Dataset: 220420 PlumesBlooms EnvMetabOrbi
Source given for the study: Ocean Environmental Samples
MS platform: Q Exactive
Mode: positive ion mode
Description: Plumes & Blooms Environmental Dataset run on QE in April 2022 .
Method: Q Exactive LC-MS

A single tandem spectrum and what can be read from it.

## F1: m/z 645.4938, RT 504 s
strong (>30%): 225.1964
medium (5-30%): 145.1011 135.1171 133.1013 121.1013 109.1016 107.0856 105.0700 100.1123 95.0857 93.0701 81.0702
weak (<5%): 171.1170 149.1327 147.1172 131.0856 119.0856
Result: Ion formula probably C36H69O9+. This ion alone may not settle the call. Much of the strong signal is not assigned to this ion.
